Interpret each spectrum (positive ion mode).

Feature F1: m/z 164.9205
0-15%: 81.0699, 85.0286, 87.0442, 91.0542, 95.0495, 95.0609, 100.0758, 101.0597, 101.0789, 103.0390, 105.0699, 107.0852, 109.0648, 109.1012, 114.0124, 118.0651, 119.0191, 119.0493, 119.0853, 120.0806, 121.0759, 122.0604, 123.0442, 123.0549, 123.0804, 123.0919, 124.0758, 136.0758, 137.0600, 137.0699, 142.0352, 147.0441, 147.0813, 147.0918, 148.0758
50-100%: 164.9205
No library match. Formula: undetermined. tR 0.7 min.

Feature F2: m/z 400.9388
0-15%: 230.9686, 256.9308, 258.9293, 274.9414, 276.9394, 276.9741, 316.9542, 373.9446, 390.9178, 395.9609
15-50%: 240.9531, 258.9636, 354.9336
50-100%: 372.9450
Reads as inorganic or metal-containing ion. tR 0.6 min.

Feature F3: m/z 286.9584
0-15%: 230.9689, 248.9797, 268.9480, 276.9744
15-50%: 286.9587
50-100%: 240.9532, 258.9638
Reads as inorganic or metal-containing ion. tR 0.6 min.

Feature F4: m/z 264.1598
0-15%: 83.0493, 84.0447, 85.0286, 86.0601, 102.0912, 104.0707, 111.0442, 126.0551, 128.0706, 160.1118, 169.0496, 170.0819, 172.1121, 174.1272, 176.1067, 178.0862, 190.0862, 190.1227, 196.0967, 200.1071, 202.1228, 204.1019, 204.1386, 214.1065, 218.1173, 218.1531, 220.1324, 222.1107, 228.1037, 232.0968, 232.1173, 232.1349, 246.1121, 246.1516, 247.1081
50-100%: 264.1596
Best ion formula, uncertain: C15H22NO3+. tR 0.7 min.

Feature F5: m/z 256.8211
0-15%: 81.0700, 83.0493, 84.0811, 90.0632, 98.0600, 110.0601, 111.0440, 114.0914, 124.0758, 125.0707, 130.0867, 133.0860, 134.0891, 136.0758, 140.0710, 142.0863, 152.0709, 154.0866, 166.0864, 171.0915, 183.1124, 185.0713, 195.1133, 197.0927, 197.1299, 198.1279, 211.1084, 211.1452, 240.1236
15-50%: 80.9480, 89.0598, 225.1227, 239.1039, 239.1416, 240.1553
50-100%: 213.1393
Reads as inorganic or metal-containing ion. This scan alone may not settle the call. tR 0.7 min.

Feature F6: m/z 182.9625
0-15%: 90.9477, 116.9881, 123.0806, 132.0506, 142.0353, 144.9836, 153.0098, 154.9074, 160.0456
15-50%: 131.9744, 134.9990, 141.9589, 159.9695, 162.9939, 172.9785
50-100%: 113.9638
Reads as inorganic or metal-containing ion. This scan alone may not settle the call. tR 0.6 min.

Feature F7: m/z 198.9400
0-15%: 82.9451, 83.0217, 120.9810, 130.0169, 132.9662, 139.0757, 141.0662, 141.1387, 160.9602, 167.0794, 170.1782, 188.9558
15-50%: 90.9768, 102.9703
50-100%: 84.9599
Reads as inorganic or metal-containing ion. tR 0.6 min.

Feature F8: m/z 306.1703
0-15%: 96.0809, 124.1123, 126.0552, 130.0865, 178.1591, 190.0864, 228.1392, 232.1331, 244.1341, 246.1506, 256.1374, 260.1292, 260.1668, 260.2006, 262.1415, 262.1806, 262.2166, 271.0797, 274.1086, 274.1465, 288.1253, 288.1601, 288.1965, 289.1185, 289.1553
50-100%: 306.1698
Composition C17H24NO4+; not identified further. This scan alone may not settle the call. tR 0.7 min.

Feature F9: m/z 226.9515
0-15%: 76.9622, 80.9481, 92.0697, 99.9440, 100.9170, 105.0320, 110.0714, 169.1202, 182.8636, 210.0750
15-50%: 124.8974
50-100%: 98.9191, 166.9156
Reads as inorganic or metal-containing ion. tR 0.6 min.

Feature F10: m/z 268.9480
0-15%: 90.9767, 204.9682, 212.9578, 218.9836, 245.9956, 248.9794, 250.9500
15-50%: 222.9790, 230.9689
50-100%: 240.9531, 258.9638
Reads as inorganic or metal-containing ion. tR 0.6 min.

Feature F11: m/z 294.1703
0-15%: 80.9481, 83.0495 [C5H7O+], 84.0809 [C5H10N+], 85.0286 [C4H5O2+], 96.0810 [C6H10N+], 97.0283 [C5H5O2+], 101.0599 [C5H9O2+], 111.0440 [C6H7O2+], 113.0598 [C6H9O2+], 138.1279 [C9H16N+], 139.0394 [C7H7O3+], 166.0862 [C9H12NO2+], 194.1175 [C11H16NO2+], 216.1032, 220.1331 [C13H18NO2+ loss of C3H6O2], 221.1172 [C13H17O3+ loss of C3H7NO], 230.1195, 230.1549 [C15H20NO+ loss of CH2O2 + H2O], 232.0970 [C13H14NO3+ loss of C3H10O], 232.1318, 234.1117, 234.1487 [C14H20NO2+ loss of C2H4O2], 244.1171, 248.1273, 248.1655 [C15H22NO2+ loss of CH2O2], 249.1237, 250.1803 [C15H24NO2+ loss of CO2], 262.1066, 262.1244, 262.1469, 276.0872, 276.1239, 276.1600 [C16H22NO3+ loss of H2O], 276.1966, 277.1189
50-100%: 294.1704 [precursor]
Best ion formula, uncertain: C16H24NO4+. tR 0.7 min.

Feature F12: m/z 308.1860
0-15%: 99.0440 [C5H7O2+], 110.0602 [C6H8NO+], 111.0442 [C6H7O2+], 124.0756 [C7H10NO+], 126.0552 [C6H8NO2+], 128.0704 [C6H10NO2+], 138.0552 [C7H8NO2+], 154.0863 [C8H12NO2+], 168.0655 [C8H10NO3+], 178.1594 [C12H20N+], 216.1017, 248.1655 [C15H22NO2+ loss of C2H4O2], 262.1813 [C16H24NO2+ loss of CH2O2], 263.1387, 264.1965 [C16H26NO2+ loss of CO2], 273.1245, 276.1437, 290.1054, 290.1419, 290.1754 [C17H24NO3+ loss of H2O], 291.0994, 291.1341
50-100%: 308.1856 [precursor]
Best ion formula, uncertain: C17H26NO4+. tR 0.7 min.

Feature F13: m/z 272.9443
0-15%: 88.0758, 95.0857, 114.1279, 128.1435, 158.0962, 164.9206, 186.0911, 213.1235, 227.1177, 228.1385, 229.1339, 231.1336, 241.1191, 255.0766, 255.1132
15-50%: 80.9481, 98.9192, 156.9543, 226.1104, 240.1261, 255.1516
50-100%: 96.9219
Reads as inorganic or metal-containing ion. This scan alone may not settle the call. tR 0.6 min.

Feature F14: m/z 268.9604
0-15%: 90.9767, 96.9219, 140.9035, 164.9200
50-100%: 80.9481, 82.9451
Reads as inorganic or metal-containing ion. tR 0.6 min.

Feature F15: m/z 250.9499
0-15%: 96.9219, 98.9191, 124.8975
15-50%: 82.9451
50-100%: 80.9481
Reads as inorganic or metal-containing ion. tR 0.6 min.

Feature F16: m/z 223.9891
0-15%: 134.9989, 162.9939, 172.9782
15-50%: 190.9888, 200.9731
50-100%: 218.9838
Reads as metal adduct ion. tR 0.6 min.

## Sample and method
Source given for the study: Ocean Environmental Samples
Acquired on: Q Exactive
Method: Q Exactive
Data set: 220420 EcoHABMBARI0421 EnvMetabOrbi
Tags: Ocean
Accession: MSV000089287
